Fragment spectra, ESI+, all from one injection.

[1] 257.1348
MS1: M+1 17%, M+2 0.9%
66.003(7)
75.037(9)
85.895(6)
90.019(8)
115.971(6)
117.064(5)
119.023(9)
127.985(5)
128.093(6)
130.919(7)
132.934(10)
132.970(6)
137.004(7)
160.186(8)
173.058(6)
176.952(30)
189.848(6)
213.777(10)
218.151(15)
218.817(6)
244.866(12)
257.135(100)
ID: Neutral losses: C5H7NO3 to 128.093. Retention 8.1 min. CE 15.

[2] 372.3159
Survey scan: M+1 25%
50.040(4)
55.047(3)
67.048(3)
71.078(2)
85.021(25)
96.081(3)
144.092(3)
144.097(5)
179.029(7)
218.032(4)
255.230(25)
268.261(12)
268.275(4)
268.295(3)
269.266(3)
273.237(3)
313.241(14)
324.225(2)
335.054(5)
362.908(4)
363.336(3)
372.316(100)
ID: Neutral losses: C3H9N to 313.241. Retention 10.7 min. CE 15.

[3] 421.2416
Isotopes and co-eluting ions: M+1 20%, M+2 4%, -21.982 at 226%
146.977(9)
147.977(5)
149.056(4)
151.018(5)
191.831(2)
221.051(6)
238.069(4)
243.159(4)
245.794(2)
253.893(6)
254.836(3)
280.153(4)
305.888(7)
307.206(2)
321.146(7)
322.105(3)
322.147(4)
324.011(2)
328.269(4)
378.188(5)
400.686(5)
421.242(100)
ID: Ion formula probably C19H34N4NaO5+. The call may need more than this one scan. Retention 12.0 min. CE 15.
Fragment ions: 421.242: C19H34N4NaO5+ (precursor); 307.206: C14H28N4NaO2+; 221.051: C8H10N2NaO4+

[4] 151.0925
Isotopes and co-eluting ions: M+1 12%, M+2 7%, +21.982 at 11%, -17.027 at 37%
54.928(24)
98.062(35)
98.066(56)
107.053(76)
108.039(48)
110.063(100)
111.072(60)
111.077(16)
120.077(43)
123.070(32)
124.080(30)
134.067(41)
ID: Neutral losses: NH3 to 134.067, HCN to 124.080. Retention 13.3 min. CE 15.

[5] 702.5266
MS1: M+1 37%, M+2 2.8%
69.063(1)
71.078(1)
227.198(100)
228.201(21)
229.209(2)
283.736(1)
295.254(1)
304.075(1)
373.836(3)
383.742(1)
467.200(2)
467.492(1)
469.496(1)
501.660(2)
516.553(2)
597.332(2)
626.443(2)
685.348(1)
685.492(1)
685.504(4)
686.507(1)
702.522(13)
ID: Formula candidates: C35H77NO10P+, score 0.48. Retention 12.3 min. CE 15.

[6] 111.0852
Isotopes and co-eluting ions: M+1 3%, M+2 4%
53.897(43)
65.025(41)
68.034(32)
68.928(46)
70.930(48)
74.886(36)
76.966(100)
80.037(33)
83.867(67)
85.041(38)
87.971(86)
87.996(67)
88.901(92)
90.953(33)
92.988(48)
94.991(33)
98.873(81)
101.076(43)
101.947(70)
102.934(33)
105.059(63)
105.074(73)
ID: No confident match or formula. Retention 14.3 min. CE 15.

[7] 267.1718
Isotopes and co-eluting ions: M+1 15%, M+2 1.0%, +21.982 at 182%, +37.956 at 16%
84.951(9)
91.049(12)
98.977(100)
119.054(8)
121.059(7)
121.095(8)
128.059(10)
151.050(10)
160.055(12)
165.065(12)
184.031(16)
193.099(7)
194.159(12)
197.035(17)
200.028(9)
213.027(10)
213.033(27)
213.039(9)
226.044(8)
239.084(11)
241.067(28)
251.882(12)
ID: Unassigned. Retention 11.7 min. CE 15.

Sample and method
Acquired on: Waters SYNAPT G2-S
